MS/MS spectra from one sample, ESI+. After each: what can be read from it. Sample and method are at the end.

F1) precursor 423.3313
INTENSE [above 30% of base peak]: 133.085 [C6H13O3+] 89.060 [C4H9O2+] | MODERATE [5-30%]: 423.329 [precursor] 363.192 283.178 229.215 [C14H29O2+] 195.125 177.112 [C8H17O4+] 141.164 [C10H21+] 107.070 [C4H11O3+] 106.077 99.120 85.102 83.085 [C6H11+]
Interpretation: C22H47O7+; most likely C22H46O7 as [M+H]+. No structure assigned. A better scan would help confirm this. (p = 0.73). Retention time: 4.0 min.
Candidates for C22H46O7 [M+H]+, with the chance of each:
CCCCCCCCCCOCCOCCOCCOCCOCCOCCO (0.28)
OCCCCCCCCCCCCOCCOCCOCCOCCOCCO (0.04)
not listed (0.68)

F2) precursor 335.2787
INTENSE [above 30% of base peak]: 195.122 [C8H19O5+] 133.085 89.059 | MODERATE [5-30%]: 335.277 [precursor] 227.204 196.127 185.193 177.112 151.091 141.163 [C10H21+] 107.069 90.063 85.101 [C6H13+] 83.084
Interpretation: C18H39O5+; most likely C18H38O5 as [M+H]+. No structure assigned. A better scan would help confirm this. (p = 0.75). Retention time: 4.0 min.
Candidates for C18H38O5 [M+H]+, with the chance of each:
2-[2-[2-(2-decoxyethoxy)ethoxy]ethoxy]ethanol, CCCCCCCCCCOCCOCCOCCOCCO (0.32)
2-[2-[2-[2-(6-methylnonoxy)ethoxy]ethoxy]ethoxy]ethanol, CCCC(C)CCCCCOCCOCCOCCOCCO (0.04)
2-[2-[2-[2-(4-methylnonoxy)ethoxy]ethoxy]ethoxy]ethanol, CCCCCC(C)CCCOCCOCCOCCOCCO (0.04)
2-[2-[2-[2-(3-methylnonoxy)ethoxy]ethoxy]ethoxy]ethanol, CCCCCCC(C)CCOCCOCCOCCOCCO (0.04)
2-[2-[2-[2-(2-methylnonoxy)ethoxy]ethoxy]ethoxy]ethanol, CCCCCCCC(C)COCCOCCOCCOCCO (0.03)
not listed (0.53)

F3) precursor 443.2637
INTENSE [above 30% of base peak]: 203.178 [C15H23+] | MODERATE [5-30%]: 441.279 204.179 161.132 [C12H17+] 147.118 133.103 124.085 121.097 119.086 [C9H11+] 105.068 95.086 [C7H11+] 93.070 [C7H9+] 81.069 79.053 [C6H7+]
Interpretation: Tentative composition C23H39O8+. A better scan would help confirm this. (p = 0.77). Retention time: 4.1 min.

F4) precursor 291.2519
INTENSE [above 30% of base peak]: 151.096 [C6H15O4+] 89.059 | MODERATE [5-30%]: 265.042 212.171 185.186 141.162 [C10H21+] 133.085 85.099 | FAINT [below 5%]: 229.230 189.164 [C14H21+] 116.985 115.056
Interpretation: C16H35O4+; most likely C16H34O4 as [M+H]+. No structure assigned. A better scan would help confirm this. (p = 0.83). Retention time: 4.1 min.
Candidates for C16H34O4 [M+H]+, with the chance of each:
2-[2-(2-decoxyethoxy)ethoxy]ethanol, CCCCCCCCCCOCCOCCOCCO (0.30)
2-[2-[2-(3-methylnonoxy)ethoxy]ethoxy]ethanol, CCCCCCC(C)CCOCCOCCOCCO (0.03)
not listed (0.67)

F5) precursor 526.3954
INTENSE [above 30% of base peak]: 227.200 [C14H27O2+] | MODERATE [5-30%]: 228.204 | FAINT [below 5%]: 133.086 [C6H13O3+]
Interpretation: [M+NH4]+ of C26H52O9; probably CCCCCCCCCCCC(=O)OCCOCCOCCOCCOCCOCCOCCO or a near isomer. (p = 0.73). Retention time: 4.3 min.
Candidates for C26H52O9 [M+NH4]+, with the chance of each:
CCCCCCCCCCCC(=O)OCCOCCOCCOCCOCCOCCOCCO (0.73)
not listed (0.27)

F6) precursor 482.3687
INTENSE [above 30% of base peak]: 227.200 [C14H27O2+] | MODERATE [5-30%]: 228.204
Interpretation: [M+NH4]+ of C24H48O8; probably CCCCCCCCCCCC(=O)OCCOCCOCCOCCOCCOCCO or a near isomer. (p = 0.77). Retention time: 4.4 min.
Candidates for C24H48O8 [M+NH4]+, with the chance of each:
CCCCCCCCCCCC(=O)OCCOCCOCCOCCOCCOCCO (0.77)
not listed (0.23)

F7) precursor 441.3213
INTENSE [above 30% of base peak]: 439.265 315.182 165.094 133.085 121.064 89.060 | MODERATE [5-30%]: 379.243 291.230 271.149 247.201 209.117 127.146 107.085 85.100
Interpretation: Ion formula C25H45O6+; adduct and structure open. A better scan would help confirm this. Retention time: 4.6 min.

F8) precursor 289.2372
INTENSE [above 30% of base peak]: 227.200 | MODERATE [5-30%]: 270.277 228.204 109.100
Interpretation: Formula candidates: C16H33O4+ 0.44. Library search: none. Retention time: 4.6 min.

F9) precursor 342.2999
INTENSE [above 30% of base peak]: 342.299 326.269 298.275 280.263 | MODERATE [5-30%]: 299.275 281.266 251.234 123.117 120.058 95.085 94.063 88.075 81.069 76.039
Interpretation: Tentative composition C20H40NO3+. Retention time: 4.6 min.

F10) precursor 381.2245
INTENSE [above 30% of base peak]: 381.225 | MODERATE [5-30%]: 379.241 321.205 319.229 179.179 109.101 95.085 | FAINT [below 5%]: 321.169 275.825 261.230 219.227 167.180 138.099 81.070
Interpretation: Ion formula C19H34NaO6+; adduct and structure open. A better scan would help confirm this. Retention time: 4.7 min.

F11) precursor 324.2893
INTENSE [above 30% of base peak]: 324.289 [precursor] | MODERATE [5-30%]: 307.264 306.278 [C20H36NO+] 263.237 [C18H31O+] 245.225 [C18H29+] 123.116 [C9H15+] 109.100 95.085 [C7H11+] 93.070 [C7H9+] 81.070 [C6H9+] 79.054 [C6H7+] | FAINT [below 5%]: 133.100 [C10H13+] 105.070 [C8H9+] 83.085 [C6H11+]
Interpretation: C20H38NO2+; most likely C20H37NO2 as [M+H]+. No structure assigned. (p = 0.96). Retention time: 4.9 min.

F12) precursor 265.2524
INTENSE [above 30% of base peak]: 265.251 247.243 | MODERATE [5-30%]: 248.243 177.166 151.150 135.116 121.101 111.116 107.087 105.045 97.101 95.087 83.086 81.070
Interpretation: Ion formula C18H33O+; adduct and structure open. A better scan would help confirm this. Retention time: 4.9 min.

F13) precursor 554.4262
INTENSE [above 30% of base peak]: 255.232 [C16H31O2+] | MODERATE [5-30%]: 537.402 256.235 133.086 [C6H13O3+] 89.060 [C4H9O2+]
Interpretation: [M+NH4]+ of C28H56O9; probably CCCCCCCCCCCCCC(=O)OCCOCCOCCOCCOCCOCCOCCO or a near isomer. Likely class: Fatty Acyls. (p = 0.74). Retention time: 5.0 min.
Candidates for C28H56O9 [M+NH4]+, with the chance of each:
CCCCCCCCCCCCCC(=O)OCCOCCOCCOCCOCCOCCOCCO (0.74)
not listed (0.26)

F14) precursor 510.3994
INTENSE [above 30% of base peak]: 255.231 [C16H31O2+] | MODERATE [5-30%]: 256.234
Interpretation: Tentatively CCCCCCCCCCCCCC(=O)OCCOCCOCCOCCOCCOCCO or a related isomer (C26H52O8, [M+NH4]+). Likely class: Fatty Acyls. (p = 0.60). Retention time: 5.0 min.
Candidates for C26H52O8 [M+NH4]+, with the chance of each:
CCCCCCCCCCCCCC(=O)OCCOCCOCCOCCOCCOCCO (0.60)
not listed (0.40)

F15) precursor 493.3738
INTENSE [above 30% of base peak]: 255.232 [C16H31O2+] | MODERATE [5-30%]: 256.235 89.059 [C4H9O2+] | FAINT [below 5%]: 133.085 [C6H13O3+]
Interpretation: Tentatively CCCCCCCCCCCCCC(=O)OCCOCCOCCOCCOCCOCCO or a related isomer (C26H52O8, [M+H]+). Likely class: Fatty Acyls. (p = 0.68). Retention time: 5.1 min.
Candidates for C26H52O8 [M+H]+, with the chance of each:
CCCCCCCCCCCCCC(=O)OCCOCCOCCOCCOCCOCCO (0.68)
not listed (0.32)

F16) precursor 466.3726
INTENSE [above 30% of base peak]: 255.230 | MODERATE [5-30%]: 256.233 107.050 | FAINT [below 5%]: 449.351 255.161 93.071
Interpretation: Formula candidates: C24H52NO7+ 0.19. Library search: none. Retention time: 5.1 min.

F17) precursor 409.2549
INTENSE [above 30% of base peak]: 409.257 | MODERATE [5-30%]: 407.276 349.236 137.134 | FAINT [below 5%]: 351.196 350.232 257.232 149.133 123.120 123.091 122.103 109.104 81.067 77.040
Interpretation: Tentative composition C21H38NaO6+. A better scan would help confirm this. Retention time: 5.1 min.

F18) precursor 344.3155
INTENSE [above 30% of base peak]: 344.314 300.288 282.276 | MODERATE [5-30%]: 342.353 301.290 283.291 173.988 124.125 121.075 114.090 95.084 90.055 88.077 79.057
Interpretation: Ion formula C20H42NO3+; adduct and structure open. Retention time: 5.1 min.

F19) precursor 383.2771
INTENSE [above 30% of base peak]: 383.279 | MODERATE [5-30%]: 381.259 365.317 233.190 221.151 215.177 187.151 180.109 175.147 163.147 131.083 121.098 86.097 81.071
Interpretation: By mass alone: 163.147 C12H19+. No formula scored well. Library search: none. Retention time: 5.3 min.

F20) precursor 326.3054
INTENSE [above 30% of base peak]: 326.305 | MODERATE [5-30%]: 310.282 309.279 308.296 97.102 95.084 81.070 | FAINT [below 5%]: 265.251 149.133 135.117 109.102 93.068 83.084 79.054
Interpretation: Ion formula C20H40NO2+; adduct and structure open. Retention time: 5.3 min.

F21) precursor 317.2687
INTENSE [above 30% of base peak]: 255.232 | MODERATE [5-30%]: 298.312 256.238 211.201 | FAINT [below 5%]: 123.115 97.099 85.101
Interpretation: Ion formula C18H37O4+; adduct and structure open. A better scan would help confirm this. Retention time: 5.4 min.

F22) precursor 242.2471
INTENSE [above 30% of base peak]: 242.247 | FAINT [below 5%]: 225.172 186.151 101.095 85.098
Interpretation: Tentative composition C15H32NO+. A better scan would help confirm this. Retention time: 5.4 min.

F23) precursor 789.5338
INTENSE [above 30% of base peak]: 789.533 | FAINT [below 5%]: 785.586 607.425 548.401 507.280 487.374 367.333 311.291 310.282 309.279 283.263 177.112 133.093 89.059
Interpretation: By mass alone: 89.059 C4H9O2+. Commonly read as 89.059 (polyethylene glycol unit), though other structures fit. No formula scored well. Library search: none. Retention time: 5.5 min.

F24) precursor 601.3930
INTENSE [above 30% of base peak]: 601.392 [precursor] | MODERATE [5-30%]: 543.387 363.163 | FAINT [below 5%]: 599.404 557.370 544.388 364.171 345.148 319.137 [C14H23O8+] 311.299 285.268 284.269 283.257 275.109 [C10H20NaO7+]
Interpretation: [M+Na]+ of C30H58O10; probably CCCCCCCCCCCCCCCC(=O)OCCOCCOCCOCCOCCOCCOCC(=O)O or a near isomer. (p = 0.74). Retention time: 5.6 min.
Candidates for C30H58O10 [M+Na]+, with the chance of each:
CCCCCCCCCCCCCCCC(=O)OCCOCCOCCOCCOCCOCCOCC(=O)O (0.74)
not listed (0.26)

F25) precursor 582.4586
INTENSE [above 30% of base peak]: 283.263 [C18H35O2+] | MODERATE [5-30%]: 565.430 [C30H61O9+] 284.266 133.085 [C6H13O3+]
Interpretation: [M+NH4]+ of C30H60O9; probably CCCCCCCCCCCCCCCC(=O)OCCOCCOCCOCCOCCOCCOCCO or a near isomer. (p = 0.75). Retention time: 5.6 min.
Candidates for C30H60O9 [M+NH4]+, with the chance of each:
CCCCCCCCCCCCCCCC(=O)OCCOCCOCCOCCOCCOCCOCCO (0.75)
not listed (0.25)

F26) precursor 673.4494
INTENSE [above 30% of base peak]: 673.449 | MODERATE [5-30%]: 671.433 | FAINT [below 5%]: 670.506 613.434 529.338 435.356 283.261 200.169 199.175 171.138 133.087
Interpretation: Ion formula C34H66NaO11+; adduct and structure open. A better scan would help confirm this. Retention time: 5.7 min.

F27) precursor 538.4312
INTENSE [above 30% of base peak]: 283.262 [C18H35O2+] | MODERATE [5-30%]: 311.295 284.267 | FAINT [below 5%]: 521.404 [C28H57O8+] 89.059
Interpretation: [M+NH4]+ of C28H56O8; probably CCCCCCCCCCCCCCCC(=O)OCCOCCOCCOCCOCCOCCO or a near isomer. (p = 0.72). Retention time: 5.7 min.
Candidates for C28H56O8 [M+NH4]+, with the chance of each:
CCCCCCCCCCCCCCCC(=O)OCCOCCOCCOCCOCCOCCO (0.72)
not listed (0.28)

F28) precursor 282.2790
INTENSE [above 30% of base peak]: 282.280 [precursor] 265.253 [C18H33O+] | MODERATE [5-30%]: 247.242 [C18H31+] 177.163 149.133 [C11H17+] 135.116 [C10H15+] 121.102 [C9H13+] 114.091 [C6H12NO+] 111.081 100.076 [C5H10NO+] 97.102 83.085 [C6H11+] 81.069 [C6H9+] 79.055 [C6H7+]
Interpretation: Likely the lipid FA 18:1 amide (C18H35NO, [M+H]+). (p = 0.87). Retention time: 5.8 min.

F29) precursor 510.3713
INTENSE [above 30% of base peak]: 369.352 [C27H45+] 142.026 [C2H9NO4P+] | MODERATE [5-30%]: 370.352 229.192 227.199 199.170 161.135 149.135 147.115 135.116 [C10H15+] 123.116 [C9H15+] 119.084 [C9H11+] 95.085 [C7H11+] 83.086 [C6H11+]
Interpretation: Tentatively CC(C)CCCC(C)C1CCC2C3CC=C4CC(OP(=O)(O)OCCN)CCC4(C)C3CCC12C or a related isomer (C29H52NO4P, [M+H]+). (p = 0.68). Retention time: 6.0 min.

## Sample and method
Organism: Homo sapiens
Acquired on: maXis
Sample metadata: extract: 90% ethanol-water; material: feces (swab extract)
Study: AMG Veg 500 09222016
Tags: fecal, American Gut, plant eaters
Accession: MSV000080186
